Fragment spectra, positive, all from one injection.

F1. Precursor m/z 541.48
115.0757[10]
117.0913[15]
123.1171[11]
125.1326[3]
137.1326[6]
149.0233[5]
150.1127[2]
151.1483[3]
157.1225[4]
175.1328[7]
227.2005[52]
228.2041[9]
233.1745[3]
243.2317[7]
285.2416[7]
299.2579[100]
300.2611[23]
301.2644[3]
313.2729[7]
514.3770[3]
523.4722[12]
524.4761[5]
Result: Low-mass fragments fit 123.1171 C9H15+, 117.0913 C6H13O2+, 115.0757 C6H11O2+. Elutes at 3427 s.

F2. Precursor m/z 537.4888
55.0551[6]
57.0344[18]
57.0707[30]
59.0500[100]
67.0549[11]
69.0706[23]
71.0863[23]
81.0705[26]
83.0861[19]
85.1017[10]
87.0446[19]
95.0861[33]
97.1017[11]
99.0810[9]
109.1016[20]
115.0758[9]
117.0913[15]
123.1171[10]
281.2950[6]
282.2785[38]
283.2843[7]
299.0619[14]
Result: Low-mass fragments fit 123.1171 C9H15+, 117.0913 C6H13O2+, 115.0758 C6H11O2+, 109.1016 C8H13+, 99.0810 C6H11O+, 97.1017 C7H13+, 95.0861 C7H11+, 87.0446 C4H7O2+, 85.1017 C6H13+, 83.0861 C6H11+, 81.0705 C6H9+, 71.0863 C5H11+, 69.0706 C5H9+, 67.0549 C5H7+, 59.0500 C3H7O+, 57.0707 C4H9+, 57.0344 C3H5O+, 55.0551 C4H7+. Elutes at 3437 s.

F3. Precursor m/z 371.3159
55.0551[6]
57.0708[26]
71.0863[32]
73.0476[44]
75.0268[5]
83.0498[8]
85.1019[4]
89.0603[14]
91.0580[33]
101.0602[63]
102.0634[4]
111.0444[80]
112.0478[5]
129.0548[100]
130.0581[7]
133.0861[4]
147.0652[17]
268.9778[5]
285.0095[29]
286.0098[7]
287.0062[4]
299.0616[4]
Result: Low-mass fragments fit 111.0444 C6H7O2+, 101.0602 C5H9O2+, 89.0603 C4H9O2+, 83.0498 C5H7O+, 71.0863 C5H11+, 57.0708 C4H9+. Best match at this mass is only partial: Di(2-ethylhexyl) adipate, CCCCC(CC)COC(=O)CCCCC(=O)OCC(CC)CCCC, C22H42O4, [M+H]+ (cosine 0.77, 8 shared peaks). Elutes at 3431 s.

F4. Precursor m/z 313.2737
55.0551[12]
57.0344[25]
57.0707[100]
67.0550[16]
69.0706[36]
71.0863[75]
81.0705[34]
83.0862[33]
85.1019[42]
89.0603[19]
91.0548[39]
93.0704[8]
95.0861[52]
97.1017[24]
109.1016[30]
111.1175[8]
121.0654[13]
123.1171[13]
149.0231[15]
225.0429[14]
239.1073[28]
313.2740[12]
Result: Low-mass fragments fit 123.1171 C9H15+, 111.1175 C8H15+, 109.1016 C8H13+, 97.1017 C7H13+, 95.0861 C7H11+, 93.0704 C7H9+, 91.0548 C7H7+, 89.0603 C4H9O2+, 85.1019 C6H13+, 83.0862 C6H11+, 81.0705 C6H9+, 71.0863 C5H11+, 69.0706 C5H9+, 67.0550 C5H7+, 57.0707 C4H9+, 57.0344 C3H5O+, 55.0551 C4H7+. Possible markers: 91.0548 (benzyl or tropylium), 89.0603 (polyethylene glycol unit). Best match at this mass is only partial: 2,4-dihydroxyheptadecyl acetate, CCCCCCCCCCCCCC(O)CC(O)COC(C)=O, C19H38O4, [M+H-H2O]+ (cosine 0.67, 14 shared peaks). Elutes at 3420 s.

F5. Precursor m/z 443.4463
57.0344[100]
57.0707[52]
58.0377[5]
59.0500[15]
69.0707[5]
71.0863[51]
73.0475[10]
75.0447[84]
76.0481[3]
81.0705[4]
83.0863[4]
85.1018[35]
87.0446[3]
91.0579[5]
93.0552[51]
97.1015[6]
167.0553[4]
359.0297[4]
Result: Low-mass fragments fit 97.1015 C7H13+, 93.0552 C3H9O3+, 85.1018 C6H13+, 75.0447 C3H7O2+, 71.0863 C5H11+, 69.0707 C5H9+, 59.0500 C3H7O+, 57.0707 C4H9+, 57.0344 C3H5O+. Elutes at 3428 s.

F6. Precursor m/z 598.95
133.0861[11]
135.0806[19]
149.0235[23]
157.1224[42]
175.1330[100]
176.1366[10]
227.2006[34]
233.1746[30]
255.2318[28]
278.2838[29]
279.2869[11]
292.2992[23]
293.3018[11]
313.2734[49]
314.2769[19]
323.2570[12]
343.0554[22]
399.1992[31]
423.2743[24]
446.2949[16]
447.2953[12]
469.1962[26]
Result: No confident match or formula. Elutes at 3422 s.

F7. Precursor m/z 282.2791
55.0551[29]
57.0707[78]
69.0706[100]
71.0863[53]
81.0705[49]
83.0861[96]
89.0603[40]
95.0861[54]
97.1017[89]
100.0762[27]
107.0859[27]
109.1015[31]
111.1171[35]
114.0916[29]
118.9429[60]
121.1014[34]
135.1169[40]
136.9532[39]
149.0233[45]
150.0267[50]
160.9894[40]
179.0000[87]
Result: Low-mass fragments fit 114.0916 C6H12NO+, 111.1171 C8H15+, 109.1015 C8H13+, 100.0762 C5H10NO+, 97.1017 C7H13+, 95.0861 C7H11+, 83.0861 C6H11+, 81.0705 C6H9+, 71.0863 C5H11+, 69.0706 C5H9+, 57.0707 C4H9+, 55.0551 C4H7+. Elutes at 3425 s.

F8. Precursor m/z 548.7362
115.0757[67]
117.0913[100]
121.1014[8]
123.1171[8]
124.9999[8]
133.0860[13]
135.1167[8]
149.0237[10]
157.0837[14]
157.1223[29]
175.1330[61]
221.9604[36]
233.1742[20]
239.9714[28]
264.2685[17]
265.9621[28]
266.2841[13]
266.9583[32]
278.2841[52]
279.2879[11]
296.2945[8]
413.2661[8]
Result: Low-mass fragments fit 123.1171 C9H15+, 121.1014 C9H13+, 117.0913 C6H13O2+, 115.0757 C6H11O2+. Elutes at 3431 s.

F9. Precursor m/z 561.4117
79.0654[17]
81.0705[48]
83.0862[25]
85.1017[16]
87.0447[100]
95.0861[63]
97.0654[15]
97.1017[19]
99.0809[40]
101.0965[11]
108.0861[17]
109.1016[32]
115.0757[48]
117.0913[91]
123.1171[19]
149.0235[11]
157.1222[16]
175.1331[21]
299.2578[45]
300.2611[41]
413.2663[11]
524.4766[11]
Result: Low-mass fragments fit 123.1171 C9H15+, 117.0913 C6H13O2+, 115.0757 C6H11O2+, 109.1016 C8H13+, 101.0965 C6H13O+, 99.0809 C6H11O+, 97.1017 C7H13+, 97.0654 C6H9O+, 95.0861 C7H11+, 87.0447 C4H7O2+, 85.1017 C6H13+, 83.0862 C6H11+, 81.0705 C6H9+. Elutes at 3427 s.

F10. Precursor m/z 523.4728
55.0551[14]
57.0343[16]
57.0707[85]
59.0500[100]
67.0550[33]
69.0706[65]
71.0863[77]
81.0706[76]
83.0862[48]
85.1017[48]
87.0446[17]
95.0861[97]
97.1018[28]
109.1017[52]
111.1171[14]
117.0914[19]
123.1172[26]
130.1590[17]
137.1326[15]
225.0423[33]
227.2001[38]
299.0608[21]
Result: Low-mass fragments fit 137.1326 C10H17+, 123.1172 C9H15+, 117.0914 C6H13O2+, 111.1171 C8H15+, 109.1017 C8H13+, 97.1018 C7H13+, 95.0861 C7H11+, 87.0446 C4H7O2+, 85.1017 C6H13+, 83.0862 C6H11+, 81.0706 C6H9+, 71.0863 C5H11+, 69.0706 C5H9+, 67.0550 C5H7+, 59.0500 C3H7O+, 57.0707 C4H9+, 57.0343 C3H5O+, 55.0551 C4H7+. Elutes at 3436 s.

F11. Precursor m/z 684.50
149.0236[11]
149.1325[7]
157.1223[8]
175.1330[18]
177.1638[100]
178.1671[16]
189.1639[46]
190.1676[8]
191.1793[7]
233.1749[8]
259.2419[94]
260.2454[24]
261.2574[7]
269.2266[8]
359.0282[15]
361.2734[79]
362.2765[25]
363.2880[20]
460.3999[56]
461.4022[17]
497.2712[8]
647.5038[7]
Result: Reads as siloxane background ion. A better scan would help confirm this. Estimated probability 0.93. Elutes at 3435 s.

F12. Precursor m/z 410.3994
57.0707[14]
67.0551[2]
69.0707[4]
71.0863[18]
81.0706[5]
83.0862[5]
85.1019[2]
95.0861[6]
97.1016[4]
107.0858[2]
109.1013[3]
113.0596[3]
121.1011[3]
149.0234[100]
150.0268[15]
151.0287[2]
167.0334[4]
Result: Low-mass fragments fit 95.0861 C7H11+, 71.0863 C5H11+, 57.0707 C4H9+. Elutes at 3425 s.

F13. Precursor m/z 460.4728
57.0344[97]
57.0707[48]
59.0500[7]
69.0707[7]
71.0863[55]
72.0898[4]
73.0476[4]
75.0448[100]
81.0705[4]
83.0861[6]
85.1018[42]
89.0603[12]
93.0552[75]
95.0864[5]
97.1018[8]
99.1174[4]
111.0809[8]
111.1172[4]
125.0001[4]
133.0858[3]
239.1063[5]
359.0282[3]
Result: Low-mass fragments fit 111.0809 C7H11O+, 97.1018 C7H13+, 93.0552 C3H9O3+, 89.0603 C4H9O2+, 85.1018 C6H13+, 83.0861 C6H11+, 75.0448 C3H7O2+, 71.0863 C5H11+, 69.0707 C5H9+, 59.0500 C3H7O+, 57.0707 C4H9+, 57.0344 C3H5O+. Elutes at 3428 s.

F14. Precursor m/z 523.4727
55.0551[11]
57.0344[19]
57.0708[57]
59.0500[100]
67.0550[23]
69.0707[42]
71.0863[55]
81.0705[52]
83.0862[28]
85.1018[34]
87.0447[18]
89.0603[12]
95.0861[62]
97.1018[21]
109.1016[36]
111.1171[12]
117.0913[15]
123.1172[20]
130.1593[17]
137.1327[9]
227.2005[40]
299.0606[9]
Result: Low-mass fragments fit 137.1327 C10H17+, 130.1593 C8H20N+, 123.1172 C9H15+, 117.0913 C6H13O2+, 111.1171 C8H15+, 109.1016 C8H13+, 97.1018 C7H13+, 95.0861 C7H11+, 89.0603 C4H9O2+, 87.0447 C4H7O2+, 85.1018 C6H13+, 83.0862 C6H11+, 81.0705 C6H9+, 71.0863 C5H11+, 69.0707 C5H9+, 67.0550 C5H7+, 59.0500 C3H7O+, 57.0708 C4H9+, 57.0344 C3H5O+, 55.0551 C4H7+. Elutes at 3425 s.

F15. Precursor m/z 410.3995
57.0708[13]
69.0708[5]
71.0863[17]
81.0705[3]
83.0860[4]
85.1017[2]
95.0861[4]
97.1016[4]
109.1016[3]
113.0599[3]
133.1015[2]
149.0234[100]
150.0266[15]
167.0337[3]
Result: Low-mass fragments fit 71.0863 C5H11+, 57.0708 C4H9+. Elutes at 3436 s.

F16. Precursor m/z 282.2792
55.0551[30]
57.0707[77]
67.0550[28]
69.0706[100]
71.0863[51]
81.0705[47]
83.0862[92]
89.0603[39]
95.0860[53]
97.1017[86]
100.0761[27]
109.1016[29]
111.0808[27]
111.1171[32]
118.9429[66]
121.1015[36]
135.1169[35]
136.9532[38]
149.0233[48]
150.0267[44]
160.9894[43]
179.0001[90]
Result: Low-mass fragments fit 111.1171 C8H15+, 111.0808 C7H11O+, 109.1016 C8H13+, 100.0761 C5H10NO+, 97.1017 C7H13+, 95.0860 C7H11+, 83.0862 C6H11+, 81.0705 C6H9+, 71.0863 C5H11+, 69.0706 C5H9+, 67.0550 C5H7+, 57.0707 C4H9+, 55.0551 C4H7+. Elutes at 3436 s.

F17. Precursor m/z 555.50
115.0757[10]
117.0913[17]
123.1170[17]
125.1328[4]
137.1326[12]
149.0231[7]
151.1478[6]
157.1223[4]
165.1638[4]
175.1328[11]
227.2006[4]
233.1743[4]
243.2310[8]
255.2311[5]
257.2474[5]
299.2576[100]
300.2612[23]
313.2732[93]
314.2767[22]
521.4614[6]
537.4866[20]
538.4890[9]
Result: Low-mass fragments fit 123.1170 C9H15+, 117.0913 C6H13O2+, 115.0757 C6H11O2+. Elutes at 3437 s.

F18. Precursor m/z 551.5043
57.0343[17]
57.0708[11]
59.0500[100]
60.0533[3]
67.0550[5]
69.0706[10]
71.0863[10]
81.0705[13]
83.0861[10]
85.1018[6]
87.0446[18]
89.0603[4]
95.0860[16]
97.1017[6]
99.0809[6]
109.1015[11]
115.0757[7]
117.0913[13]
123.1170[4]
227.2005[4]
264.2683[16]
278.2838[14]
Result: Low-mass fragments fit 117.0913 C6H13O2+, 115.0757 C6H11O2+, 109.1015 C8H13+, 99.0809 C6H11O+, 97.1017 C7H13+, 95.0860 C7H11+, 87.0446 C4H7O2+, 85.1018 C6H13+, 83.0861 C6H11+, 81.0705 C6H9+, 71.0863 C5H11+, 69.0706 C5H9+, 67.0550 C5H7+, 59.0500 C3H7O+, 57.0708 C4H9+, 57.0343 C3H5O+. Elutes at 3430 s.

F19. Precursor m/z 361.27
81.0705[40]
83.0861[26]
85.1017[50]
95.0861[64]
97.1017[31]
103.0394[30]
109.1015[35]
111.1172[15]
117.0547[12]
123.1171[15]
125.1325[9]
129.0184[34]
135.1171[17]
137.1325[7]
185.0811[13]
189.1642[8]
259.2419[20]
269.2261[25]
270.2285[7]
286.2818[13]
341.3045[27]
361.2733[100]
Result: Low-mass fragments fit 135.1171 C10H15+, 123.1171 C9H15+, 117.0547 C5H9O3+, 111.1172 C8H15+, 109.1015 C8H13+, 103.0394 C4H7O3+, 97.1017 C7H13+, 95.0861 C7H11+, 85.1017 C6H13+, 83.0861 C6H11+, 81.0705 C6H9+. Elutes at 3429 s.

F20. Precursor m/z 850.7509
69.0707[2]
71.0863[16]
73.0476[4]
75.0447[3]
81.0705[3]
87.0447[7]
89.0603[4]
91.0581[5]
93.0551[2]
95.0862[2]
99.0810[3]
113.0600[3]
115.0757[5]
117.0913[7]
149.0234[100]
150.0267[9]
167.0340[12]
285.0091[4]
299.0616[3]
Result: Low-mass fragments fit 117.0913 C6H13O2+, 87.0447 C4H7O2+, 71.0863 C5H11+. Elutes at 3426 s.

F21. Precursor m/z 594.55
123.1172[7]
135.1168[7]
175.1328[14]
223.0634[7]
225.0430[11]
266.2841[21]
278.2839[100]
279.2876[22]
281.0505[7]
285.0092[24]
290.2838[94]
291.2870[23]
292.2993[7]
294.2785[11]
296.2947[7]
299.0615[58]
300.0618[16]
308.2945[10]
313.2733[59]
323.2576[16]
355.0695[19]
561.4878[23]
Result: Low-mass fragments fit 123.1172 C9H15+. Elutes at 3437 s.

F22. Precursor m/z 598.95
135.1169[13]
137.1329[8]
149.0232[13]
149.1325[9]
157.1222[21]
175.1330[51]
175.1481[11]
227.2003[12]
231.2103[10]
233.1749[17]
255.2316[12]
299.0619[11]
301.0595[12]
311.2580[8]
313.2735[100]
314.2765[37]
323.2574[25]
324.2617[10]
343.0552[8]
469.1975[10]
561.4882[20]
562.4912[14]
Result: Low-mass fragments fit 137.1329 C10H17+, 135.1169 C10H15+. Elutes at 3435 s.

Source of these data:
Organism or sample type: Theonella swinhoei
Instrument: Q Exactive
Preparation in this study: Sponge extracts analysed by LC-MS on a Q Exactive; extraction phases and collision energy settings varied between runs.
Study: Theonella swinhoei (white chemotype)
